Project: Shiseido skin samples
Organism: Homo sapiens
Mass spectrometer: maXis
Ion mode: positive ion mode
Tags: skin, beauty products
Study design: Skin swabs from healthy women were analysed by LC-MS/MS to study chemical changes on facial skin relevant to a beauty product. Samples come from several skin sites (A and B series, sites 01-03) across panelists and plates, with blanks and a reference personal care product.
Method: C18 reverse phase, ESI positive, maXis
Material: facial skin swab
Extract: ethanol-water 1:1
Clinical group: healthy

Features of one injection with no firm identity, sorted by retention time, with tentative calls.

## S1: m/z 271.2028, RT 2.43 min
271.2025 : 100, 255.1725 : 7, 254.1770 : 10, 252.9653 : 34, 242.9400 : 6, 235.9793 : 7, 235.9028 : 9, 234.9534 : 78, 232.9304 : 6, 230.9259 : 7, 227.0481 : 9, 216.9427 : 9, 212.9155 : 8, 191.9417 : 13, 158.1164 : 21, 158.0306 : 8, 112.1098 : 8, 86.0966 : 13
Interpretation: Composition C14H27N2O3+; not identified further. This scan alone may not settle the call.

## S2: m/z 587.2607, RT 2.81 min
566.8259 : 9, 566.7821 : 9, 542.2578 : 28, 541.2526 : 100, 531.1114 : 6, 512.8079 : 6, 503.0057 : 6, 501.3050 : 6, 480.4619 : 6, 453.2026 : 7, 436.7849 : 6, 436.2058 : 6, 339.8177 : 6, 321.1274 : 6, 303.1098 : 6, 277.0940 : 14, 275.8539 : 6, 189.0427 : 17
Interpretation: Neutral losses: CH2O2 to 541.2526. Formula candidates: C30H39N2O10+ (56% of fragment height); C37H35N2O5+ (56% of fragment height). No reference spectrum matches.

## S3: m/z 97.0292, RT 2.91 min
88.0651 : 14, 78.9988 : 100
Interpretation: Best ion formula, uncertain: C5H5O2+. This scan alone may not settle the call.

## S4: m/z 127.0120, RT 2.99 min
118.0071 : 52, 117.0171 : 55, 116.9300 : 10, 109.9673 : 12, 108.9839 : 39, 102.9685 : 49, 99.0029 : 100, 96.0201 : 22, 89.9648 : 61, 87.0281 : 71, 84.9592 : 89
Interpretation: Reads as inorganic or metal-containing ion. This scan alone may not settle the call. (p = 0.73)

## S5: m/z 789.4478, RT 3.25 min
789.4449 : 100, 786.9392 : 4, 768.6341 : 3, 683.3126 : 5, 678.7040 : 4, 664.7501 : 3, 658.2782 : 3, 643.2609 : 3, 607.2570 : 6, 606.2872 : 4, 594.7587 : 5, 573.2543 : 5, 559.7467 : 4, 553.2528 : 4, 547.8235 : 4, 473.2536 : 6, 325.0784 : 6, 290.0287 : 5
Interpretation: Best ion formula, uncertain: C34H70NaO18+. Another ion of the same compound would help confirm this.

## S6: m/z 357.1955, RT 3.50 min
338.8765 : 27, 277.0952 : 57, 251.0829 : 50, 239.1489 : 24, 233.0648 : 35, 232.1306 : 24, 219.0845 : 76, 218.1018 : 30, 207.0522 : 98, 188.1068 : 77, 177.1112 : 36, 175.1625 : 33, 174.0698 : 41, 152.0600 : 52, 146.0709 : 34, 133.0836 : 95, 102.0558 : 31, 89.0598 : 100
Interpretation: No formula scored well. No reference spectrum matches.

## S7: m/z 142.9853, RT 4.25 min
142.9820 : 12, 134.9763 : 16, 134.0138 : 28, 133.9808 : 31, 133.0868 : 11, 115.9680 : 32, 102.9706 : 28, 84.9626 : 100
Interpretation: Reads as inorganic or metal-containing ion. (p = 0.80)

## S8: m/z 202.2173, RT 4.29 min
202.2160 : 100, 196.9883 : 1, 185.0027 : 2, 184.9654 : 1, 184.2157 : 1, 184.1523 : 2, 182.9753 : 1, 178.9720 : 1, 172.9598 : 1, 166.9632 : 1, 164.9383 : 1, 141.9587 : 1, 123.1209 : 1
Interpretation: Best ion formula, uncertain: C12H28NO+. This scan alone may not settle the call.

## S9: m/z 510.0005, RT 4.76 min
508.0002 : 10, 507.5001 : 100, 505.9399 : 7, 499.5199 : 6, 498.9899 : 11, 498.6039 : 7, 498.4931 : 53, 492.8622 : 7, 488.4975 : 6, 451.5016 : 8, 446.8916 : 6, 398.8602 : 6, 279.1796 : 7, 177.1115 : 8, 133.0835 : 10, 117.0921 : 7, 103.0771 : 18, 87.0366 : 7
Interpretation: No formula scored well. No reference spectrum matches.

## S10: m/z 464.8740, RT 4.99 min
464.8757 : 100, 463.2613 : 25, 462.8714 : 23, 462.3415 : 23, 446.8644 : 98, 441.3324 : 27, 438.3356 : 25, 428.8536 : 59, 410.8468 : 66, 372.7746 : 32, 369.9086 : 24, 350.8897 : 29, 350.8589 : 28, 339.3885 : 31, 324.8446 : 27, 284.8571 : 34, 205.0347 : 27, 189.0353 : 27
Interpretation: Neutral losses: H2O to 446.8644, 2 H2O to 428.8536. No formula scored well. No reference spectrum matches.

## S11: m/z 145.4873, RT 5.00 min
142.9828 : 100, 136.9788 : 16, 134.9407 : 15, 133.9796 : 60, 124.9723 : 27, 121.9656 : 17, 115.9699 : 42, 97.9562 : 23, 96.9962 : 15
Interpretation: Reads as inorganic or metal-containing ion. (p = 0.80)

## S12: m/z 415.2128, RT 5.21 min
415.2088 : 13 C24H31O6+ precursor, 410.8972 : 9, 368.8875 : 15, 360.8440 : 8, 360.2397 : 9, 350.8733 : 9, 332.8540 : 7, 328.7594 : 8, 320.8802 : 8, 233.0674 : 8, 175.0804 : 8, 147.0670 : 8 C6H11O4+, 135.0775 : 13, 120.0842 : 10, 119.1213 : 10, 119.0858 : 100 C9H11+, 104.0639 : 10, 91.0521 : 11
Interpretation: Best ion formula, uncertain: C24H31O6+. (p = 0.71)

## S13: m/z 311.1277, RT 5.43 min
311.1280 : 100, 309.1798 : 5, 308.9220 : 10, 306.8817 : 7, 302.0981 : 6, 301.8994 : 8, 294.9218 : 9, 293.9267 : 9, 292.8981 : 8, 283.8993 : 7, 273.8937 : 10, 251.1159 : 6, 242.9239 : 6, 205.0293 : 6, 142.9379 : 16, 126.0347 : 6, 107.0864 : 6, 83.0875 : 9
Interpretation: No formula scored well. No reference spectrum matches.

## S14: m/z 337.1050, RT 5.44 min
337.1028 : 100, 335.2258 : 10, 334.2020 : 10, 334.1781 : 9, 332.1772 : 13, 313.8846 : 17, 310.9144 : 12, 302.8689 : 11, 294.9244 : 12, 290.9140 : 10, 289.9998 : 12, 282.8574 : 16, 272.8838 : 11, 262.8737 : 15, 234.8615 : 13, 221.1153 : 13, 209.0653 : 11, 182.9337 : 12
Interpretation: Best ion formula, uncertain: C18H18NaO5+. Another ion of the same compound would help confirm this. Some main peaks are unassigned, so the spectrum may be mixed.

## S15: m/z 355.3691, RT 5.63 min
355.3715 : 70 C22H47N2O+ precursor, 351.1628 : 6, 339.3850 : 6, 338.8631 : 5, 335.9997 : 7, 335.1795 : 6, 330.9382 : 6, 313.1611 : 6, 297.2407 : 7, 283.2827 : 38, 282.8543 : 5, 282.2804 : 100 C18H36NO+ (C4H11N lost), 263.1621 : 6, 256.8754 : 6, 237.9301 : 6, 204.1048 : 5, 172.9286 : 5, 154.9319 : 8
Interpretation: Best ion formula, uncertain: C22H47N2O+. (p = 0.90)

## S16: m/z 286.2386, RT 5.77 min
286.2363 : 100 C16H32NO3+ precursor, 270.9140 : 4, 268.2304 : 10 C16H30NO2+ (H2O lost), 266.9156 : 4, 258.9478 : 6, 244.9942 : 6, 242.8922 : 8, 240.9243 : 4, 222.9061 : 6, 221.9221 : 8, 212.9255 : 6, 106.0855 : 5 C4H12NO2+, 105.0637 : 5, 104.0710 : 88 C4H10NO2+, 86.0557 : 7, 85.0977 : 5
Interpretation: C16H32NO3+; most likely C16H31NO3 as [M+H]+. No structure assigned. (p = 0.76).
Ranked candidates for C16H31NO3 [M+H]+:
3-[dodecanoyl(methyl)amino]propanoic acid, CCCCCCCCCCCC(=O)N(C)CCC(=O)O 0.16
3-(dodecanoylamino)-2-methylpropanoic acid, CCCCCCCCCCCC(=O)NCC(C)C(=O)O 0.10
none of these 0.74

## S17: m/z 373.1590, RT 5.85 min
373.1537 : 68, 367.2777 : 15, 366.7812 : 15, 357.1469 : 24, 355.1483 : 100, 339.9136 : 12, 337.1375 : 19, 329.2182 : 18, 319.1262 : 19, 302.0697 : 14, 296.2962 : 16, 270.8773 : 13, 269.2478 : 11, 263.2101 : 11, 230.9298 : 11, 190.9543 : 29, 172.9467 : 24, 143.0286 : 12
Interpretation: Neutral losses: H2O to 355.1483, 2 H2O to 337.1375, 3 H2O to 319.1262. Formula candidates: C14H26N2NaO8+ (41% of fragment height). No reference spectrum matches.

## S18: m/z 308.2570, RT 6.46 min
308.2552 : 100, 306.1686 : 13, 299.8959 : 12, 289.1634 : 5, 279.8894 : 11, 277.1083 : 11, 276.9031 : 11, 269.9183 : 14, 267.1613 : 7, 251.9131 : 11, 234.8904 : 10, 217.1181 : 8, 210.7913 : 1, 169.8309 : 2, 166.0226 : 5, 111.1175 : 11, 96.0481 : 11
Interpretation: Best ion formula, uncertain: C17H35NNaO2+. Another ion of the same compound would help confirm this.

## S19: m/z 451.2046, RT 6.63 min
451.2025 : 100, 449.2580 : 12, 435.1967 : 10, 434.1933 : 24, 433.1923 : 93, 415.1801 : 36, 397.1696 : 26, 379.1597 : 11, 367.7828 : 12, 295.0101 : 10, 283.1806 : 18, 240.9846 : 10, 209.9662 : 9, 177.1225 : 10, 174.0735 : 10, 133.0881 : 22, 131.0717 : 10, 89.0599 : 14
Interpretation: Neutral losses: H2O to 433.1923, 2 H2O to 415.1801, 3 H2O to 397.1696. No formula scored well. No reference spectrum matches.

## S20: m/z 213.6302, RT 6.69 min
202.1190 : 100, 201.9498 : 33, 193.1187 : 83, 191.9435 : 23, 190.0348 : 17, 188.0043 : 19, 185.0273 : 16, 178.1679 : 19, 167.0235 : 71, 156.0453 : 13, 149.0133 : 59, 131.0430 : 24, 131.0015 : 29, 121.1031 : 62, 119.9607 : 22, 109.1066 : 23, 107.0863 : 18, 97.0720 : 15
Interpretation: No formula scored well. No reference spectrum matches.

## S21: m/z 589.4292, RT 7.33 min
589.4297 : 100 C30H62NaO9+ precursor, 586.4011 : 6, 559.3771 : 9 C28H56NaO9+ (C2H6 lost), 517.3569 : 5, 507.1374 : 5, 373.1776 : 5, 368.3554 : 5, 318.1550 : 6, 304.1668 : 6, 284.2717 : 14, 283.2632 : 45 C18H35O2+, 283.1776 : 8 C12H27O7+, 219.1250 : 5 C10H19O5+, 218.0988 : 7, 196.0928 : 5, 189.0466 : 8, 181.0123 : 6, 133.0860 : 7 C6H13O3+
Interpretation: C30H62NaO9+; most likely C30H62O9 as [M+Na]+. No structure assigned. Another ion of the same compound would help confirm this. (p = 0.85)

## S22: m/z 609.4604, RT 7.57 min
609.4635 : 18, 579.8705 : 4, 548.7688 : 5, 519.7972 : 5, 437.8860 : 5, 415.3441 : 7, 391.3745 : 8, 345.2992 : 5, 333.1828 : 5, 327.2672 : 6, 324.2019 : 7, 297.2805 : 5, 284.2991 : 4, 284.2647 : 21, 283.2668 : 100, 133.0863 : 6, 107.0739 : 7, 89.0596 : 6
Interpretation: Best ion formula, uncertain: C32H65O10+. This scan alone may not settle the call. Some main peaks are unassigned, so the spectrum may be mixed.

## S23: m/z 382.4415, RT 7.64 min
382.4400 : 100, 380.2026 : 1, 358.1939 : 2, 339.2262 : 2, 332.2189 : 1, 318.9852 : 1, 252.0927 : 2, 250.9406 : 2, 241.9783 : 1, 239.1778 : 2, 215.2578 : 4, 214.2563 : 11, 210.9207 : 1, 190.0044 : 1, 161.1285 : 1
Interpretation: Best ion formula, uncertain: C26H56N+.

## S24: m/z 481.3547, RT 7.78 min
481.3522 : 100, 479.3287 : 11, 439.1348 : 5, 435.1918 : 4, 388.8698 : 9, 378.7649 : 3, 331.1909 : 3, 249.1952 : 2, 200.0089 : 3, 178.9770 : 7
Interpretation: Best ion formula, uncertain: C26H50NaO6+. Another ion of the same compound would help confirm this.

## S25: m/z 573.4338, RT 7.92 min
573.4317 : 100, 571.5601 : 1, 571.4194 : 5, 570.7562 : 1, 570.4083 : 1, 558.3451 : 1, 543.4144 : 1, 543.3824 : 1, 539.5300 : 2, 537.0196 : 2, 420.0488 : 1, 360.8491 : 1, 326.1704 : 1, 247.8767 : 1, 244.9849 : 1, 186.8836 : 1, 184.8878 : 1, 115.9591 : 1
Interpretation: Composition C30H62NaO8+; not identified further. Another ion of the same compound would help confirm this.
